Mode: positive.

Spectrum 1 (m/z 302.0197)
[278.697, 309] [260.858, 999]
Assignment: Reads as inorganic or metal-containing ion. tR 1459 s. CE 35.

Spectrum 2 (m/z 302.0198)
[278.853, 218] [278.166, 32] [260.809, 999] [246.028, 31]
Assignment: Reads as inorganic or metal-containing ion. tR 1461 s. CE 35.

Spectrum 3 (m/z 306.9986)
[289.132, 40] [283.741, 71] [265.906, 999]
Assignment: Reads as inorganic or metal-containing ion. tR 1463 s. CE 35.

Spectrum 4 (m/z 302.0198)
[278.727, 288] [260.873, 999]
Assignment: Reads as inorganic or metal-containing ion. tR 1463 s. CE 35.

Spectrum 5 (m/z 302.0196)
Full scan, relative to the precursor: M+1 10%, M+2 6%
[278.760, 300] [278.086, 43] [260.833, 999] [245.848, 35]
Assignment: Reads as inorganic or metal-containing ion. tR 1466 s. CE 35.

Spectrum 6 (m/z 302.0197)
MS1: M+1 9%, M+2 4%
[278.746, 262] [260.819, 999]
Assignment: Reads as inorganic or metal-containing ion. tR 1468 s. CE 35.

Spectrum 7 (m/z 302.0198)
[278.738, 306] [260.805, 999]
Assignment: Reads as inorganic or metal-containing ion. tR 1471 s. CE 35.

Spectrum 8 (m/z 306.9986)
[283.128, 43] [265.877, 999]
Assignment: Reads as inorganic or metal-containing ion. tR 1473 s. CE 35.

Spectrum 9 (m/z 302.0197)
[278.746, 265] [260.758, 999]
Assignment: Reads as inorganic or metal-containing ion. tR 1473 s. CE 35.

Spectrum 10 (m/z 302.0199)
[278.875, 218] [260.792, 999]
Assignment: Reads as inorganic or metal-containing ion. tR 1476 s. CE 35.

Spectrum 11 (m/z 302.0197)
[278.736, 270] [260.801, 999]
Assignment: Reads as inorganic or metal-containing ion. This scan alone may not settle the call. tR 1479 s. CE 35.

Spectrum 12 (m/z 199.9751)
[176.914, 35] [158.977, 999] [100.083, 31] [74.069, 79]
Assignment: Reads as inorganic or metal-containing ion. The spectrum may be mixed. tR 1481 s. CE 35.

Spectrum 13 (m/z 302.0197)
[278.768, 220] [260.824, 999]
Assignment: Reads as inorganic or metal-containing ion. tR 1481 s. CE 35.

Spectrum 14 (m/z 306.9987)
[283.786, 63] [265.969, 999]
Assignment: Reads as inorganic or metal-containing ion. tR 1483 s. CE 35.

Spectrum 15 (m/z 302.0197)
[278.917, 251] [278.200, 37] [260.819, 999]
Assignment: Reads as inorganic or metal-containing ion. tR 1483 s. CE 35.

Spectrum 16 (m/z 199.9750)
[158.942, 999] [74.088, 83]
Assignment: Reads as inorganic or metal-containing ion. The spectrum may be mixed. tR 1484 s. CE 35.

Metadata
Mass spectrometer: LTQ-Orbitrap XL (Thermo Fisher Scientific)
Sample: a blank or control run
Title: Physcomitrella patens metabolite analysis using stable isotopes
